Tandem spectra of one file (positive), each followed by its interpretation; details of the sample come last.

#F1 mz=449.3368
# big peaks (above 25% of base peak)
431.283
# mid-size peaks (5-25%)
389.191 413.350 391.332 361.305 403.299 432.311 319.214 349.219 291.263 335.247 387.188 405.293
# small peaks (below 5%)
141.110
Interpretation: Best ion formula, uncertain: C26H45N2O4+. A better scan would help confirm this. Much of the strong signal is not assigned to this ion. Observed at 11.8 min.

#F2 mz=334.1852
# big peaks (above 25% of base peak)
97.065 [C6H9O+] 115.075 [C6H11O2+] 169.087 [C9H13O3+] 99.044 [C5H7O2+] 101.059 [C5H9O2+] 316.228 316.191 109.065 [C7H9O+] 123.080 [C8H11O+] 131.071 [C6H11O3+] 113.060 [C6H9O2+]
# mid-size peaks (5-25%)
162.182 156.910 96.075
Interpretation: C15H28NO7+; most likely C15H24O7 as [M+NH4]+. No structure assigned. A better scan would help confirm this. Confidence 0.75. Observed at 11.8 min.

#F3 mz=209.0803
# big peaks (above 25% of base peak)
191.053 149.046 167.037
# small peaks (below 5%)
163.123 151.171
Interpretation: Ion formula C11H13O4+; adduct and structure open. A better scan would help confirm this. Much of the strong signal is not assigned to this ion. Observed at 11.8 min.

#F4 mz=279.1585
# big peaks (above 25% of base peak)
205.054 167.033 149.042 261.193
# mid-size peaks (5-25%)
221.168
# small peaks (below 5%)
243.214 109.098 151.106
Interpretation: Ion formula C16H23O4+; adduct and structure open. A better scan would help confirm this. Much of the strong signal is not assigned to this ion. Observed at 11.9 min.

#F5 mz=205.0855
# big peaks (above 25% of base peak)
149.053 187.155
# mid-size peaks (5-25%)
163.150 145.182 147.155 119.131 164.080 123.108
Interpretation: Best ion formula, uncertain: C12H13O3+. A better scan would help confirm this. Much of the strong signal is not assigned to this ion. Observed at 11.9 min.

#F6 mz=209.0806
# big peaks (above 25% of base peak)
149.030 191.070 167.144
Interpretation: Ion formula C11H13O4+; adduct and structure open. A better scan would help confirm this. Much of the strong signal is not assigned to this ion. Observed at 12.0 min.

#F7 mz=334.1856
# big peaks (above 25% of base peak)
97.065 [C6H9O+] 99.044 [C5H7O2+] 113.060 [C6H9O2+] 115.075 [C6H11O2+] 101.059 [C5H9O2+] 131.071 [C6H11O3+] 169.085 [C9H13O3+] 316.189 123.081 [C8H11O+] 157.086 [C8H13O3+] 274.183
# mid-size peaks (5-25%)
283.995 275.005 309.844
Interpretation: Best ion formula, uncertain: C15H28NO7+. This spectrum alone may not be enough to confirm it. Confidence 0.76. Observed at 12.0 min.

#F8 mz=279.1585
# big peaks (above 25% of base peak)
149.023 [C8H5O3+] 279.157 [C16H23O4+ precursor]
# mid-size peaks (5-25%)
137.096 [C9H13O+] 123.081 [C8H11O+] 109.101 [C8H13+] 261.219 243.136
# small peaks (below 5%)
121.102 [C9H13+] 139.112 [C9H15O+] 233.151 151.112 175.105
Interpretation: C16H23O4+; most likely C16H22O4 as [M+H]+. No structure assigned. Likely class: Benzene and substituted derivatives. Confidence 0.95. Observed at 12.0 min.
Structure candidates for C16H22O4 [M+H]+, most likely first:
30% Dibutyl phthalate, CCCCOC(=O)c1ccccc1C(=O)OCCCC
7% Diisobutyl phthalate, CC(C)COC(=O)c1ccccc1C(=O)OCC(C)C
5% MEHP, CCCCC(CC)COC(=O)c1ccccc1C(=O)O
58% other

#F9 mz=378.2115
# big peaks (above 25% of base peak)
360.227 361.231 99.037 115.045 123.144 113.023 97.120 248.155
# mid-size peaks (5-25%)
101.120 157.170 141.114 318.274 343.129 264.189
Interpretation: By mass alone: 157.170 C9H21N2+, 113.023 C5H5O3+. Observed at 12.1 min.

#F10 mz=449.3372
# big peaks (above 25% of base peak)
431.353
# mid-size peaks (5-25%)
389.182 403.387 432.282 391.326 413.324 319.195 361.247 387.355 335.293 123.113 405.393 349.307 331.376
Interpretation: Best ion formula, uncertain: C26H45N2O4+. A better scan would help confirm this. Much of the strong signal is not assigned to this ion. Observed at 12.1 min.

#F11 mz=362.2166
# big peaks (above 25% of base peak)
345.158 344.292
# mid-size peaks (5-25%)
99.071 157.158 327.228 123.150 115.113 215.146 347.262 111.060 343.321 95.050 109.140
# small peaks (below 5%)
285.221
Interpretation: Ion formula C17H32NO7+; adduct and structure open. A better scan would help confirm this. Much of the strong signal is not assigned to this ion. Observed at 12.1 min.

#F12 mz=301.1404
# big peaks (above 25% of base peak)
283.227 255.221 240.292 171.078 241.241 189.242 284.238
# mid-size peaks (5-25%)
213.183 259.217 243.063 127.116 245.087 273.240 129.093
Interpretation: Ion formula C16H22NaO4+; adduct and structure open. A better scan would help confirm this. Much of the strong signal is not assigned to this ion. Observed at 12.1 min.

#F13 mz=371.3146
# big peaks (above 25% of base peak)
111.044 [C6H7O2+] 129.055 [C6H9O3+] 101.059 [C5H9O2+]
# mid-size peaks (5-25%)
147.065 [C6H11O4+]
Interpretation: Likely Di(2-ethylhexyl) adipate, CCCCC(CC)COC(=O)CCCCC(=O)OCC(CC)CCCC (C22H42O4, [M+H]+). Likely class: Fatty Acyls. Confidence 0.76. Observed at 12.1 min.
Structure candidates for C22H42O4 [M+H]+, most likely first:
76% Di(2-ethylhexyl) adipate, CCCCC(CC)COC(=O)CCCCC(=O)OCC(CC)CCCC
7% Dioctyl adipate, CCCCCCCCOC(=O)CCCCC(=O)OCCCCCCCC
17% other

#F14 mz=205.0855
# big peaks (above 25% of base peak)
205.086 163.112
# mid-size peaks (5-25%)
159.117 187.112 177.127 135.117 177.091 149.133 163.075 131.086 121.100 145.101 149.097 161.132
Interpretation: Best ion formula, uncertain: C12H13O3+. A better scan would help confirm this. Observed at 12.2 min.

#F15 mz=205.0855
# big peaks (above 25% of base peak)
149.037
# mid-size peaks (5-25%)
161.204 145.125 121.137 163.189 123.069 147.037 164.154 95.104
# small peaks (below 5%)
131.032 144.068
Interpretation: Best ion formula, uncertain: C12H13O3+. A better scan would help confirm this. Much of the strong signal is not assigned to this ion. Observed at 12.2 min.

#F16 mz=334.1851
# big peaks (above 25% of base peak)
97.065 [C6H9O+] 99.044 [C5H7O2+] 113.060 [C6H9O2+] 115.075 [C6H11O2+] 316.190 274.179 123.080 [C8H11O+] 316.231 101.060 [C5H9O2+] 169.086 [C9H13O3+] 95.085 [C7H11+] 141.090 [C8H13O2+] 131.071 [C6H11O3+] 241.273
Interpretation: Best ion formula, uncertain: C15H28NO7+. This spectrum alone may not be enough to confirm it. Confidence 0.80. Observed at 12.2 min.

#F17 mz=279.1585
# big peaks (above 25% of base peak)
149.023 [C8H5O3+] 279.157 [C16H23O4+ precursor]
# mid-size peaks (5-25%)
137.096 [C9H13O+] 261.185 261.147 [C16H21O3+ (loss of H2O)] 109.101 [C8H13+] 123.080 [C8H11O+] 95.085 [C7H11+] 221.116 [C13H17O3+ (loss of C3H6O)] 139.111 [C9H15O+]
# small peaks (below 5%)
149.132 [C11H17+] 191.103 261.223 219.175
Interpretation: C16H23O4+; most likely C16H22O4 as [M+H]+. No structure assigned. Likely class: Benzene and substituted derivatives. Confidence 0.93. Observed at 12.2 min.
Structure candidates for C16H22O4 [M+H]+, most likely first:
30% Dibutyl phthalate, CCCCOC(=O)c1ccccc1C(=O)OCCCC
7% Diisobutyl phthalate, CC(C)COC(=O)c1ccccc1C(=O)OCC(C)C
5% MEHP, CCCCC(CC)COC(=O)c1ccccc1C(=O)O
58% other

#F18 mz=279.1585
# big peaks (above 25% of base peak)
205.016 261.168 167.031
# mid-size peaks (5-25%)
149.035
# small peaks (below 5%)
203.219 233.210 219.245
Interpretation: Ion formula C16H23O4+; adduct and structure open. A better scan would help confirm this. Much of the strong signal is not assigned to this ion. Observed at 12.2 min.

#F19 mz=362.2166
# big peaks (above 25% of base peak)
99.044 [C5H7O2+] 97.065 [C6H9O+] 113.059 [C6H9O2+] 101.059 [C5H9O2+] 123.081 [C8H11O+] 115.075 [C6H11O2+] 111.080 [C7H11O+]
# mid-size peaks (5-25%)
157.087 [C8H13O3+] 119.086 [C9H11+] 141.091 [C8H13O2+] 109.101 [C8H13+] 95.085 [C7H11+] 131.070 [C6H11O3+] 109.064 [C7H9O+]
Interpretation: C17H32NO7+; most likely C17H28O7 as [M+NH4]+. No structure assigned. Confidence 0.79. Observed at 12.3 min.

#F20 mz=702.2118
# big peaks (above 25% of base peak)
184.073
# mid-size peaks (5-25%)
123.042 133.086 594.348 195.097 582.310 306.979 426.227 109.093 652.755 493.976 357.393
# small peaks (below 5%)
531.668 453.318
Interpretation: Likely siloxane background ion. A better scan would help confirm this. Confidence 0.93. Observed at 12.3 min.

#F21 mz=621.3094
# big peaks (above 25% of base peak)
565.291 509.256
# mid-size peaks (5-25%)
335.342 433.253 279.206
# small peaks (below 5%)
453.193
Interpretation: Ion formula C33H51O7P2+; adduct and structure open. A better scan would help confirm this. Much of the strong signal is not assigned to this ion. Observed at 12.3 min.

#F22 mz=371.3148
# big peaks (above 25% of base peak)
129.055 [C6H9O3+] 111.044 [C6H7O2+] 101.059 [C5H9O2+]
# mid-size peaks (5-25%)
147.065 [C6H11O4+] 371.311 [C22H43O4+ precursor] 209.079 183.063 268.264 133.086 123.042 255.120
# small peaks (below 5%)
113.061 [C6H9O2+] 106.086 199.886
Interpretation: [M+H]+ of C22H42O4; best candidate, uncertain: Di(2-ethylhexyl) adipate, CCCCC(CC)COC(=O)CCCCC(=O)OCC(CC)CCCC. Likely class: Fatty Acyls. Confidence 0.67. Observed at 12.3 min.
Structure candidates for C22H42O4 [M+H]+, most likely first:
67% Di(2-ethylhexyl) adipate, CCCCC(CC)COC(=O)CCCCC(=O)OCC(CC)CCCC
11% Dioctyl adipate, CCCCCCCCOC(=O)CCCCC(=O)OCCCCCCCC
22% other

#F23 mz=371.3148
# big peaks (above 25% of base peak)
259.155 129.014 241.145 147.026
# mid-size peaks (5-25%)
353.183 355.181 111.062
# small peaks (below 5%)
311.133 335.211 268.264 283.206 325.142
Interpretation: Ion formula C22H43O4+; adduct and structure open. A better scan would help confirm this. Much of the strong signal is not assigned to this ion. Observed at 12.3 min.

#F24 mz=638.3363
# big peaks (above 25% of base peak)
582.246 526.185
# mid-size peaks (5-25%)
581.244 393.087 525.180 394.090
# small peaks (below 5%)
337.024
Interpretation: Best ion formula, uncertain: C33H54NO7P2+. This ion alone may not settle the call. Much of the strong signal is not assigned to this ion. Observed at 12.4 min.

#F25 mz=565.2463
# big peaks (above 25% of base peak)
509.186 [C25H35O7P2+ (loss of C4H8)] 223.052 [C11H12O3P+] 453.123 [C21H27O7P2+] 279.115 [C15H20O3P+] 271.206 [C19H27O+] 215.143 [C15H19O+]
# mid-size peaks (5-25%)
565.248 [C29H43O7P2+ precursor] 335.178 [C19H28O3P+] 397.060 [C17H19O7P2+] 159.081 [C11H11O+] 297.125 [C15H22O4P+] 241.063 [C11H14O4P+] 377.091 [C15H23O7P2+] 213.164 [C16H21+]
Interpretation: Best ion formula, uncertain: C29H43O7P2+. Confidence 0.58. Observed at 12.4 min.

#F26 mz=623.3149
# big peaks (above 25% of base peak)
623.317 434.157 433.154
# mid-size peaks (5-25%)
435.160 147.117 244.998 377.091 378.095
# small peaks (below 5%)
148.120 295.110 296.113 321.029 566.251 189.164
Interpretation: Best ion formula, uncertain: C33H51O7P2+. The selected precursor is its M+2 isotope peak. Observed at 12.4 min.

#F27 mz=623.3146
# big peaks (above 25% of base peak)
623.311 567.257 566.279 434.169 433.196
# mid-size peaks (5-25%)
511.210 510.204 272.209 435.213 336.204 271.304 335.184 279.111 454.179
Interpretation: Best ion formula, uncertain: C33H51O7P2+. The selected precursor is its M+2 isotope peak. Observed at 12.6 min.

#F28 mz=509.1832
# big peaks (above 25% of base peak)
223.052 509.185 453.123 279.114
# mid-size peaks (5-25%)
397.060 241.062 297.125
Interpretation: Likely metal adduct ion. Confidence 0.66. Observed at 12.6 min.

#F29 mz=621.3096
# big peaks (above 25% of base peak)
565.285 [C30H47O6P2+ (loss of C3H4O)] 509.196
# mid-size peaks (5-25%)
335.174 [C12H33O6P2+] 271.224 241.214 279.109
# small peaks (below 5%)
433.190 [C20H35O6P2+] 453.088 215.138
Interpretation: C33H51O7P2+; most likely C33H50O7P2 as [M+H]+. No structure assigned. Likely class: Benzene and substituted derivatives. A better scan would help confirm this. Confidence 0.89. Observed at 12.6 min.
Structure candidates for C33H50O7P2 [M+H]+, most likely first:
29% CC(C)(C)c1ccc(OP2OCC3(CO2)COP(=O)(Oc2ccc(C(C)(C)C)cc2C(C)(C)C)OC3)c(C(C)(C)C)c1
3% CC(C)(C)c1ccc(OP2(=O)OCC3(CO2)COP(=O)(c2ccc(C(C)(C)C)cc2C(C)(C)C)OC3)c(C(C)(C)C)c1 (in silico)
68% other

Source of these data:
Organism or sample type: Homo sapiens
MS platform: LTQ Orbitrap Velos
Method: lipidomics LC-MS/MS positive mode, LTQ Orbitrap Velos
Material: hepatocarcinoma cell line cells
Extract: chloroform/methanol lipid phase (MPLEx)
Treatment: Ebola virus infection
Time: 0 h
Dataset: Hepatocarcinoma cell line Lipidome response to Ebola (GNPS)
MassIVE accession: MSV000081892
